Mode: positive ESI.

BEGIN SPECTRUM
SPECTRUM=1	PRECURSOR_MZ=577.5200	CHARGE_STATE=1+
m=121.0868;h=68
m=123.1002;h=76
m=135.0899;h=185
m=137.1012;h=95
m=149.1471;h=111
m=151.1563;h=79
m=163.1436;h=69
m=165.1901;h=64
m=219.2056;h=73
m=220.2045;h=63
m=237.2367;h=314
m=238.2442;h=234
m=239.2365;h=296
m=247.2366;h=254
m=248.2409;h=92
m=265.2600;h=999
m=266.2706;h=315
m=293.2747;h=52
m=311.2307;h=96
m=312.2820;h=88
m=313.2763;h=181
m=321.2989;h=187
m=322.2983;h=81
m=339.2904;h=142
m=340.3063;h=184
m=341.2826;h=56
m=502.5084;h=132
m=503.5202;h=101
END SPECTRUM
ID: Composition C37H69O4+; not identified further. This scan alone may not settle the call. Retention 27.7 min.

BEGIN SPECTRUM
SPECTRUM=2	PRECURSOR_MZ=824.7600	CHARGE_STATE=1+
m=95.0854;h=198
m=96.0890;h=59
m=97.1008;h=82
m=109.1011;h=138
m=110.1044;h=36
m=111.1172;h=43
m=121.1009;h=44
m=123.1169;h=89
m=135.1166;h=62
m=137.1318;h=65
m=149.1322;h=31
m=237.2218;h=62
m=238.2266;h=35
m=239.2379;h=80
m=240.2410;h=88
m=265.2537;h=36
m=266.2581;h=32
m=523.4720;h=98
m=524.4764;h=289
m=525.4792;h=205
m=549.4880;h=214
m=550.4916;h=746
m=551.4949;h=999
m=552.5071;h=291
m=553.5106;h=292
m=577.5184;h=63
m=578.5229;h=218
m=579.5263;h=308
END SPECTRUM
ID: Ion formula probably C51H100NO6+. What was isolated is the M+2 isotope of that ion. Retention 27.8 min.

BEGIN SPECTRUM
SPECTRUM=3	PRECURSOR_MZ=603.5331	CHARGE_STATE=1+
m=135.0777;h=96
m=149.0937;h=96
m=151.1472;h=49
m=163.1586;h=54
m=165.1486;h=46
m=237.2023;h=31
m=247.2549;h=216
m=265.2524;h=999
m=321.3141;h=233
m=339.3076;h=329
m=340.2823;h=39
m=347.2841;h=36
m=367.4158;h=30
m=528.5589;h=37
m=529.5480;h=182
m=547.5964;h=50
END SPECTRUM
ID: Ion formula probably C39H71O4+. Confidence 0.83. Retention 27.8 min.
Assigned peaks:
151.1472 = C11H19+
265.2524 = C18H33O+
321.3141 = C22H41O+

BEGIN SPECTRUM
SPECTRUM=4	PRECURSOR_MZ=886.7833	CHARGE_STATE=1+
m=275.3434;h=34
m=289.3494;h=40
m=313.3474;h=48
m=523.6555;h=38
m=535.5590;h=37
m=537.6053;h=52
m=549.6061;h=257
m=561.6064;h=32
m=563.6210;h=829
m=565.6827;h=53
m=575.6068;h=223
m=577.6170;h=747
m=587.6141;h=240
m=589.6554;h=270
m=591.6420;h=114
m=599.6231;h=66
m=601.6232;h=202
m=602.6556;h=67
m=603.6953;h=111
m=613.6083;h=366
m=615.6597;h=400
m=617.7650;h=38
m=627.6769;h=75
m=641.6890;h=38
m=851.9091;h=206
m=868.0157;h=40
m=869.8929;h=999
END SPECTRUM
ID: Ion formula probably C56H104NO6+. Retention 27.8 min.

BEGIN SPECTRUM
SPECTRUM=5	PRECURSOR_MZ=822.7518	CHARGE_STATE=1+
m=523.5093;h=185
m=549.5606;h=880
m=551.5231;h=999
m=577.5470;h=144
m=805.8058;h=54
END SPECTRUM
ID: Ion formula probably C51H100NO6+. Retention 27.9 min.

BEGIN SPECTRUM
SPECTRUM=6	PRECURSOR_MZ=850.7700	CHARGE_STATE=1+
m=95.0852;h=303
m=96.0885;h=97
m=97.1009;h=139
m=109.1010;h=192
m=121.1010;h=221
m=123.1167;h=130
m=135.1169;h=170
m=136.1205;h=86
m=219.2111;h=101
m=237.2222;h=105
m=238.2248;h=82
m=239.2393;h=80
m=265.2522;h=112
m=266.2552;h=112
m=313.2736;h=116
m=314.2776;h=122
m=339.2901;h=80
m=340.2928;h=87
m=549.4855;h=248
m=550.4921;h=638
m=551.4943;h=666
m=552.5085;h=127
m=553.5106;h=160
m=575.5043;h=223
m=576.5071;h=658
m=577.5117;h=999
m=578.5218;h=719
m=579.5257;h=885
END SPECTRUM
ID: Low-mass fragments fit 135.1169 C10H15+, 123.1167 C9H15+, 121.1010 C9H13+, 109.1010 C8H13+, 97.1009 C7H13+, 95.0852 C7H11+. No formula scored well. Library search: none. Retention 27.9 min.

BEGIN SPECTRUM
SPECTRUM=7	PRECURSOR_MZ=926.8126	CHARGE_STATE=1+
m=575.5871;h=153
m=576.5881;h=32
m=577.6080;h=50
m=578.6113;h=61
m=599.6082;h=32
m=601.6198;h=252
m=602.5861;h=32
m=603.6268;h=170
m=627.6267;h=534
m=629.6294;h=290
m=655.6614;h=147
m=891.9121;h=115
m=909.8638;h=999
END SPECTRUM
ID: Ion formula probably C59H108NO6+. This scan alone may not settle the call. Retention 27.9 min.

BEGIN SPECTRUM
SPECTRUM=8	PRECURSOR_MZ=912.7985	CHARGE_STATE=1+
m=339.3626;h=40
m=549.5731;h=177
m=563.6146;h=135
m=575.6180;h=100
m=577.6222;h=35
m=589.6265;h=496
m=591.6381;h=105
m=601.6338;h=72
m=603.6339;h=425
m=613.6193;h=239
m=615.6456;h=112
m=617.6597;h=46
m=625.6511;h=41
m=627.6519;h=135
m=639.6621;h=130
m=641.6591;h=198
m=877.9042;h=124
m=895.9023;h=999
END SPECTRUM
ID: Ion formula probably C58H106NO6+. Retention 27.9 min.

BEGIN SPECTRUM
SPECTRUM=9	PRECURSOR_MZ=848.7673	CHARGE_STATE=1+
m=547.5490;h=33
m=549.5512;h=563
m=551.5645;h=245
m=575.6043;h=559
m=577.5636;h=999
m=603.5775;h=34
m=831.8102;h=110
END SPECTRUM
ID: Composition C53H102NO6+; not identified further. This scan alone may not settle the call. Retention 27.9 min.

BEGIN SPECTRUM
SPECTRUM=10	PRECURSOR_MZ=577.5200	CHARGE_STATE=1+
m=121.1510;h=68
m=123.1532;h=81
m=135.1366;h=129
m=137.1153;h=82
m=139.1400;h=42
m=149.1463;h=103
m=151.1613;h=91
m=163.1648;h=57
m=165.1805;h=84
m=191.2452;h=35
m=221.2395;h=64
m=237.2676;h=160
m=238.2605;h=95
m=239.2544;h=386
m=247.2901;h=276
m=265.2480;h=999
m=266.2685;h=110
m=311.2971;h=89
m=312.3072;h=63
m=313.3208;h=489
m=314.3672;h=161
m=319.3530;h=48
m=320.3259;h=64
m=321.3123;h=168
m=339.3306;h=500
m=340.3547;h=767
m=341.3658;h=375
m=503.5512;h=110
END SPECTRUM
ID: Composition C37H69O4+; not identified further. This scan alone may not settle the call. Retention 27.9 min.

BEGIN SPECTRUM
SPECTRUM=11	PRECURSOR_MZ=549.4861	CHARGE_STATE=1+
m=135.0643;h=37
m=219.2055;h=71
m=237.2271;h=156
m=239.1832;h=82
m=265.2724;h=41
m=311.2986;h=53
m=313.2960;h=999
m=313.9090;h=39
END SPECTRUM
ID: Composition C35H65O4+; not identified further. This scan alone may not settle the call. Much of the strong signal is not assigned to this ion. Retention 27.9 min.

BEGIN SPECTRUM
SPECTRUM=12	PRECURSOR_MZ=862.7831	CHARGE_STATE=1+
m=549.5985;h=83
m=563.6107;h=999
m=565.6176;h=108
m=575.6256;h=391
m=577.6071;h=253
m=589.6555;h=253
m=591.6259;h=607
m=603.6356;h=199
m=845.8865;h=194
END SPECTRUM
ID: Ion formula probably C54H104NO6+. Retention 27.9 min.

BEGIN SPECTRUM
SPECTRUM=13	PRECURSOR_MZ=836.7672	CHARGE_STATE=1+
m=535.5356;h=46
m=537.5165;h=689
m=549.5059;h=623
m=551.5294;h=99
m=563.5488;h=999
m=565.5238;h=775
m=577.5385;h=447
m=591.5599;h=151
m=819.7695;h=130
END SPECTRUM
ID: Ion formula probably C52H102NO6+. Retention 27.9 min.

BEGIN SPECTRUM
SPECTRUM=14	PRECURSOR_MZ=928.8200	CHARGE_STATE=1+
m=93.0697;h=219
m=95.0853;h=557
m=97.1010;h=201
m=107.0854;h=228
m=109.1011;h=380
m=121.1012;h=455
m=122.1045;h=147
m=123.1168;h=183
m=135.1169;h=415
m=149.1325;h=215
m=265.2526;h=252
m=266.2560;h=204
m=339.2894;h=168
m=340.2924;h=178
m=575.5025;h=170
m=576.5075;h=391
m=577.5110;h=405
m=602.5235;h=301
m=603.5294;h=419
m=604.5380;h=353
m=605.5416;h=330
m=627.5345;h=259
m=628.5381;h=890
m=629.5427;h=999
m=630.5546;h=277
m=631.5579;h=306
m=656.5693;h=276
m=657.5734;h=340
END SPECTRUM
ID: Ion formula probably C59H108NO6+. What was isolated is the M+2 isotope of that ion. Retention 27.9 min.

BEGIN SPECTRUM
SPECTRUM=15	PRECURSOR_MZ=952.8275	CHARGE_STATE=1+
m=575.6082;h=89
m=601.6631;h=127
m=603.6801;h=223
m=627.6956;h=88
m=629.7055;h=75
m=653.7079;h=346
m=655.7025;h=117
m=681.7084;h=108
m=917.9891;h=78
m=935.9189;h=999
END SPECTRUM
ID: Ion formula probably C61H110NO6+. This scan alone may not settle the call. Much of the strong signal is not assigned to this ion. Retention 28.0 min.

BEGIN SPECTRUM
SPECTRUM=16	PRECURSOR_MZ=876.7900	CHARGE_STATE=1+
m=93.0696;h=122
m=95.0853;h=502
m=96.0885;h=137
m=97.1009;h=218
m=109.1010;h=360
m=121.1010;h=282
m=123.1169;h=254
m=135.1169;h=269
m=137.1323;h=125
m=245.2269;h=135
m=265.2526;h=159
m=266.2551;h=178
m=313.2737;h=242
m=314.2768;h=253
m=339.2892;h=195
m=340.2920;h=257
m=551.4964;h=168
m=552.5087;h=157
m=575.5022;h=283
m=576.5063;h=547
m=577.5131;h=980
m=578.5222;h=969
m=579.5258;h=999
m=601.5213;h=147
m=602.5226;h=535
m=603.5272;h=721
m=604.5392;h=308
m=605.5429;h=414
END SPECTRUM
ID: Ion formula probably C55H104NO6+. What was isolated is the M+2 isotope of that ion. Retention 28.0 min.

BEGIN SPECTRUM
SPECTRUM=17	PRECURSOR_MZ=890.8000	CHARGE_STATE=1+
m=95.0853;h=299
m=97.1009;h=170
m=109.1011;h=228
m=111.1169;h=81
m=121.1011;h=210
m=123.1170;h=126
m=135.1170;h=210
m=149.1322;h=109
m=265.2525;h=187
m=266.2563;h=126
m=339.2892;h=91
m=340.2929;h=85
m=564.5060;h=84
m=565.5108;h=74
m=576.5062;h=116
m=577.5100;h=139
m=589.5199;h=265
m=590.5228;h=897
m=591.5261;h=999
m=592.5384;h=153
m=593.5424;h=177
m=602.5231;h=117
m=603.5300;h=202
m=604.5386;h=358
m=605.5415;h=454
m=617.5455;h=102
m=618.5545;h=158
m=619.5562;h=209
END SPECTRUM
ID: Low-mass fragments fit 149.1322 C11H17+, 135.1170 C10H15+, 123.1170 C9H15+, 121.1011 C9H13+, 111.1169 C8H15+, 109.1011 C8H13+, 97.1009 C7H13+, 95.0853 C7H11+. No formula scored well. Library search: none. Retention 28.0 min.

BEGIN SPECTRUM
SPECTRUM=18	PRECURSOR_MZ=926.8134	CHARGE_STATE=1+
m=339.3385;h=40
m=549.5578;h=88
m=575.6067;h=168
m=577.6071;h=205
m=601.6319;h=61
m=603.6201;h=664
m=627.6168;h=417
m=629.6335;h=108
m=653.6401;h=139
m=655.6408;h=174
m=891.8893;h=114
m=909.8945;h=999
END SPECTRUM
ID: Ion formula probably C59H108NO6+. This scan alone may not settle the call. Retention 28.0 min.

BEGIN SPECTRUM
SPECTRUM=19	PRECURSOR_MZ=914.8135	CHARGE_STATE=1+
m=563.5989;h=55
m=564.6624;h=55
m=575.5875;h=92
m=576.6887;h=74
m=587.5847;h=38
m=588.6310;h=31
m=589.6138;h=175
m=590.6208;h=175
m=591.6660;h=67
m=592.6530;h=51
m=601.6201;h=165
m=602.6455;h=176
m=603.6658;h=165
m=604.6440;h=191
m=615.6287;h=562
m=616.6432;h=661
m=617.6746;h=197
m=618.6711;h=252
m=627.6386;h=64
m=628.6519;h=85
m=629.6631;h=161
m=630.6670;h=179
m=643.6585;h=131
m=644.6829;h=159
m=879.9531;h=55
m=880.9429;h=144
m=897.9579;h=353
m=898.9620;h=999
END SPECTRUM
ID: Ion formula probably C58H108NO6+. Retention 28.0 min.

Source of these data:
Species: Homo sapiens
Acquired on: LTQ Orbitrap Velos
This injection: material: hepatocarcinoma cell line cells; method: lipidomics LC-MS/MS positive mode, LTQ Orbitrap Velos; time: 72 h; extract: chloroform/methanol lipid phase (MPLEx); treatment: mock infection (no virus)
Data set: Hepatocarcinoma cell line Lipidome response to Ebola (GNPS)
